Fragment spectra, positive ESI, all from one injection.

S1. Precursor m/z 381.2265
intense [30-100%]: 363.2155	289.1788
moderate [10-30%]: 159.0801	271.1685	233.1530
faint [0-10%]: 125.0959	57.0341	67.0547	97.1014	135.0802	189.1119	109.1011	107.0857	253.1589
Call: A weak lead: MG 18:5;O2, C21H32O6, [M+H]+. Observed at 685 s.
Peak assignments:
363.2155: C21H31O5+
289.1788: C18H25O3+
271.1685: C18H23O2+
253.1589: C18H21O+
233.1530: C15H21O2+
189.1119: C9H17O4+
159.0801: C11H11O+
135.0802: C9H11O+
125.0959: C8H13O+
109.1011: C8H13+
107.0857: C8H11+
97.1014: C7H13+
67.0547: C5H7+
57.0341: C3H5O+

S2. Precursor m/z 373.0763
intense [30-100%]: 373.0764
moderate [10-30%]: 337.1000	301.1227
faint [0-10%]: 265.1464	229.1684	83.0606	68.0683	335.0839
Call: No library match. No confident formula. Neutral losses: HCl to 337.1000. Fragments with one fitting formula: 83.0606 C4H7N2+. Observed at 711 s.

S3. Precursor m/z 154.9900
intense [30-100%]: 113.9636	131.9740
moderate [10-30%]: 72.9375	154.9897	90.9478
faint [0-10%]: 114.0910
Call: Reads as inorganic or metal-containing ion. Observed at 704 s.

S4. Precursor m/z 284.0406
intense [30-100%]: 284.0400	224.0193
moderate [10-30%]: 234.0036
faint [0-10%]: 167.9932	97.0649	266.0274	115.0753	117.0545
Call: [M+H]+ of C12H13NO3S2, probably COC(=O)C(C)(O)CSc1nc2ccccc2s1. Likely class: Benzothiazoles. Observed at 702 s.
Peak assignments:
284.0400: precursor
234.0036: C11H8NOS2+
224.0193: C10H10NOS2+ from *C(C)(O)CSc1nc2ccccc2s1
167.9932: C7H6NS2+ from *Sc1nc2ccccc2s1
97.0649: C6H9O+
Structure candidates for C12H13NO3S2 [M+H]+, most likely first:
COC(=O)C(C)(O)CSc1nc2ccccc2s1, p=0.77
not listed, p=0.23

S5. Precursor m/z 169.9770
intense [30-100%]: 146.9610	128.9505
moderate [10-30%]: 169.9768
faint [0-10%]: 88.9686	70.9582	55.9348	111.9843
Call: Reads as inorganic or metal-containing ion. Observed at 713 s.

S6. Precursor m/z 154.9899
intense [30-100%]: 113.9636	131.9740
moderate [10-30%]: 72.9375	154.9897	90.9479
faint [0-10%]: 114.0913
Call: Reads as inorganic or metal-containing ion. Observed at 759 s.

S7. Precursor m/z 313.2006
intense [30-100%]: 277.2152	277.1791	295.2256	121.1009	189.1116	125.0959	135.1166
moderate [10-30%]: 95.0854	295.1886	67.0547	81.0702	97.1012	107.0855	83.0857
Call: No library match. No confident formula. Neutral losses: 2 H2O to 277.1791. Fragments with one fitting formula: 135.1166 C10H15+, 125.0959 C8H13O+, 121.1009 C9H13+, 107.0855 C8H11+, 97.1012 C7H13+, 95.0854 C7H11+, 83.0857 C6H11+, 81.0702 C6H9+. Observed at 717 s.

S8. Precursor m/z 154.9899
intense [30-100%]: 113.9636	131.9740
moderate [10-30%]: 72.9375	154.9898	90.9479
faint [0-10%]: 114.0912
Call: Reads as inorganic or metal-containing ion. Observed at 737 s.

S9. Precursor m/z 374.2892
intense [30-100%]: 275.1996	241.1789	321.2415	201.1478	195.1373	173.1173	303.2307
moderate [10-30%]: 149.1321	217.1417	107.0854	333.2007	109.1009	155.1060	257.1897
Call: C20H40NO5+; most likely C20H36O5 as [M+NH4]+. No structure assigned. Observed at 757 s.
Peak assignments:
321.2415: C20H33O3+
303.2307: C20H31O2+
275.1996: C18H27O2+
257.1897: C18H25O+
241.1789: C14H25O3+
201.1478: C11H21O3+
195.1373: C12H19O2+
173.1173: C9H17O3+
155.1060: C9H15O2+
149.1321: C11H17+
109.1009: C8H13+
107.0854: C8H11+

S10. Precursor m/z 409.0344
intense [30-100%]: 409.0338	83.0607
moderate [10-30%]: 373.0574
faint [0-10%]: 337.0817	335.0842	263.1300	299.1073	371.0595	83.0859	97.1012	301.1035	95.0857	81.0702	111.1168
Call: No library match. Ranked ion formulas (unconfirmed): C18H15Cl2N2O5+ 0.23. Neutral losses: HCl to 373.0574. Fragments with one fitting formula: 111.1168 C8H15+, 97.1012 C7H13+, 95.0857 C7H11+, 83.0859 C6H11+, 83.0607 C4H7N2+, 81.0702 C6H9+. Observed at 731 s.

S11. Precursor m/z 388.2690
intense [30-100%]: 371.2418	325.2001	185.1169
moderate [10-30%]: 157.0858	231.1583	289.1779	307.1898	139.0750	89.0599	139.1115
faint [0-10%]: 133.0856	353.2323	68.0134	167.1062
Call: Tentative composition C20H38NO6+. Observed at 750 s.
Peak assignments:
371.2418: C20H35O6+
353.2323: C20H33O5+
325.2001: C18H29O5+
307.1898: C18H27O4+
231.1583: C12H23O4+
185.1169: C10H17O3+
167.1062: C10H15O2+
157.0858: C8H13O3+
139.1115: C9H15O+
139.0750: C8H11O2+
133.0856: C6H13O3+
89.0599: C4H9O2+

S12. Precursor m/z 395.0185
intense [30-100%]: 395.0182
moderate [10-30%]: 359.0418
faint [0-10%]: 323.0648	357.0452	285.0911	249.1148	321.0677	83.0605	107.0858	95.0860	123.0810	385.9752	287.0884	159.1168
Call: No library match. No confident formula. Neutral losses: HCl to 359.0418. Fragments with one fitting formula: 159.1168 C12H15+, 107.0858 C8H11+, 83.0605 C4H7N2+. Observed at 702 s.

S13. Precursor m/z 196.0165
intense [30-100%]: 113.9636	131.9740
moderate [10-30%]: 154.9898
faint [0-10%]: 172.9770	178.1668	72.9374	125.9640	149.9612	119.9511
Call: Reads as inorganic or metal-containing ion. Observed at 721 s.

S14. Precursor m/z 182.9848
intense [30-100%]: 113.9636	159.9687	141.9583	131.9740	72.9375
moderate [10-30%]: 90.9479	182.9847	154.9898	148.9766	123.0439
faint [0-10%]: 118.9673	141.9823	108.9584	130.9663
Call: Reads as inorganic or metal-containing ion. Observed at 717 s.

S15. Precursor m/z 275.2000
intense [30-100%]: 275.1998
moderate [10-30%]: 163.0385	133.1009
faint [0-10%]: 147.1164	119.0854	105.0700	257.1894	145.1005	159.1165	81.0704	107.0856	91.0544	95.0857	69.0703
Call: The ion is C18H27O2+. Likely class: Fatty Acyls. Observed at 723 s.
Peak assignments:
275.1998: precursor
257.1894: C18H25O+
159.1165: C12H15+
147.1164: C11H15+
145.1005: C11H13+
133.1009: C10H13+
119.0854: C9H11+
107.0856: C8H11+
105.0700: C8H9+
95.0857: C7H11+
91.0544: C7H7+
81.0704: C6H9+
69.0703: C5H9+

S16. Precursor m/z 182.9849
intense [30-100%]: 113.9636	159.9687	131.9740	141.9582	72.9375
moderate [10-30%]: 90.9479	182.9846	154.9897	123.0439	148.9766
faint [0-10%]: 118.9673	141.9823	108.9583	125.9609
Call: Reads as inorganic or metal-containing ion. Observed at 684 s.

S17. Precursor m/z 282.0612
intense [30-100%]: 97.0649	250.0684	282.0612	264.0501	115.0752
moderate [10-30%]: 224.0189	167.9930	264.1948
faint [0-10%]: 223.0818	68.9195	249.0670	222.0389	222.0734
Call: C13H16NO2S2+; most likely C13H15NO2S2 as [M+H]+. No structure assigned. Likely class: Benzothiazoles. This scan alone may not settle the call. Observed at 706 s.
Peak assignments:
282.0612: precursor
264.0501: C13H14NOS2+
224.0189: C10H10NOS2+
167.9930: C7H6NS2+
115.0752: C6H11O2+
97.0649: C6H9O+
Structure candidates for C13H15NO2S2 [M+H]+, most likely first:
CC(=O)CC(O)CCSc1nc2ccccc2s1 (in silico), p=0.06
CC(=O)CC(C)(O)CSc1nc2ccccc2s1 (in silico), p=0.04
not listed, p=0.90

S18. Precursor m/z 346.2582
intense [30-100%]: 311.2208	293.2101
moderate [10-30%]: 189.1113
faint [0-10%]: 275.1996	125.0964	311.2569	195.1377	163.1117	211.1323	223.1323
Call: Tentative composition C18H36NO5+. This ion alone may not settle the call. Observed at 747 s.
Peak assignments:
311.2208: C18H31O4+
293.2101: C18H29O3+
275.1996: C18H27O2+
189.1113: C9H17O4+
163.1117: C11H15O+
125.0964: C8H13O+

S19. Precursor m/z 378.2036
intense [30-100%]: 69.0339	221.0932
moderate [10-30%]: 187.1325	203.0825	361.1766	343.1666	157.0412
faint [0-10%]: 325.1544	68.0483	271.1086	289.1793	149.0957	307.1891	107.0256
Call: Tentative composition C18H33ClNO5+. This ion alone may not settle the call. Observed at 724 s.
Peak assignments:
361.1766: C18H30ClO5+
343.1666: C18H28ClO4+
221.0932: C10H18ClO3+
203.0825: C10H16ClO2+
187.1325: C10H19O3+
157.0412: C8H10ClO+
149.0957: C10H13O+
69.0339: C4H5O+

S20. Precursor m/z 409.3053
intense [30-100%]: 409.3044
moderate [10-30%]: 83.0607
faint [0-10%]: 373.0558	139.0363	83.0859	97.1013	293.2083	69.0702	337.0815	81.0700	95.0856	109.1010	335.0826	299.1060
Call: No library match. Ranked ion formulas (unconfirmed): C23H41N2O4+ 0.91. Top candidate: [M+H]+ of C23H40N2O4. Assuming C23H41N2O4+: fragments: 109.1010 C8H13+, 97.1013 C7H13+, 95.0856 C7H11+, 83.0859 C6H11+, 83.0607 C4H7N2+, 81.0700 C6H9+, 69.0702 C5H9+. Observed at 745 s.

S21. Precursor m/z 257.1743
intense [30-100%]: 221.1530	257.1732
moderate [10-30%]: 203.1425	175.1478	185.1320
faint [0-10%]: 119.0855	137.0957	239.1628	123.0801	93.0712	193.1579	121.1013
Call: The ion is C14H25O4+. Observed at 662 s.
Peak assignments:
257.1732: precursor
239.1628: C14H23O3+
221.1530: C14H21O2+
203.1425: C14H19O+
185.1320: C14H17+
175.1478: C13H19+
137.0957: C9H13O+
123.0801: C8H11O+
119.0855: C9H11+

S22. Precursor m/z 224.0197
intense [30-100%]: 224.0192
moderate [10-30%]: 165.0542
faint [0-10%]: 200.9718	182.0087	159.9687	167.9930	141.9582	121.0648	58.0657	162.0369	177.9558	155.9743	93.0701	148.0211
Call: The ion is C10H10NOS2+. Observed at 707 s.

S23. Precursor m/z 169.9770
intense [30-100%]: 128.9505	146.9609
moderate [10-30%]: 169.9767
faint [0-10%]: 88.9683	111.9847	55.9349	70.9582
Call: Reads as inorganic or metal-containing ion. Observed at 741 s.

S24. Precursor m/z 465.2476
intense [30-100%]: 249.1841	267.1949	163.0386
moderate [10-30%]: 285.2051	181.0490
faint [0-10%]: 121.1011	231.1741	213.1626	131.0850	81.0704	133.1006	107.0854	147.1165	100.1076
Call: Tentative composition C25H37O8+. Observed at 731 s.
Peak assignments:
285.2051: C16H29O4+
267.1949: C16H27O3+
249.1841: C16H25O2+
231.1741: C16H23O+
213.1626: C16H21+
181.0490: C9H9O4+
163.0386: C9H7O3+
133.1006: C10H13+
131.0850: C10H11+
121.1011: C9H13+
81.0704: C6H9+

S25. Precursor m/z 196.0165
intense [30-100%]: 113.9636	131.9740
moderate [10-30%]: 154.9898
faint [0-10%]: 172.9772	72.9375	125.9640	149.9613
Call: Reads as inorganic or metal-containing ion. Observed at 696 s.

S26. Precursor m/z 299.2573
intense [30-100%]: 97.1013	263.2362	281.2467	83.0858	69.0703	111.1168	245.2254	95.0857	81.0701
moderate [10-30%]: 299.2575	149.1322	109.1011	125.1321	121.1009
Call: The ion is C18H35O3+. Observed at 731 s.
Peak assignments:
299.2575: precursor
281.2467: C18H33O2+
263.2362: C18H31O+
245.2254: C18H29+
149.1322: C11H17+
125.1321: C9H17+
121.1009: C9H13+
111.1168: C8H15+
109.1011: C8H13+
97.1013: C7H13+
95.0857: C7H11+
83.0858: C6H11+
81.0701: C6H9+
69.0703: C5H9+

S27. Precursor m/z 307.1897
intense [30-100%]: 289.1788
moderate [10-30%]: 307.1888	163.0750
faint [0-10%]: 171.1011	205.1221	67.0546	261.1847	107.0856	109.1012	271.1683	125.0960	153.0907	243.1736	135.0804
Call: A weak lead: FA 18:5;O2, C18H26O4, [M+H]+. Observed at 721 s.
Peak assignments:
307.1888: precursor
289.1788: C18H25O3+
271.1683: C18H23O2+
261.1847: C17H25O2+
243.1736: C17H23O+
205.1221: C13H17O2+
171.1011: C9H15O3+
163.0750: C10H11O2+
153.0907: C9H13O2+
135.0804: C9H11O+
125.0960: C8H13O+
109.1012: C8H13+
107.0856: C8H11+
67.0546: C5H7+

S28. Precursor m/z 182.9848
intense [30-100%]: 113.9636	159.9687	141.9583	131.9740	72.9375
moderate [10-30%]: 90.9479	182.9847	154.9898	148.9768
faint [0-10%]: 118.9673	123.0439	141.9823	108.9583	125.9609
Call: Reads as inorganic or metal-containing ion. Observed at 751 s.

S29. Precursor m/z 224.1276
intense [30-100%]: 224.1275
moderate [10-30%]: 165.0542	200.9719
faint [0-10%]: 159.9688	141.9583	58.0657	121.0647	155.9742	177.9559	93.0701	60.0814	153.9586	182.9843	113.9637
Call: Tentative composition C12H18NO3+. Observed at 718 s.

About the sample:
Sample origin: Solanum cladotrichum
Acquired on: Q Exactive Plus
Preparation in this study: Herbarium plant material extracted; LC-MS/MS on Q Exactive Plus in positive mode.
Sample metadata: material: herbarium plant specimen; method: positive mode, Q Exactive Plus
Project: RFA Herbarium Solanum samples 2018
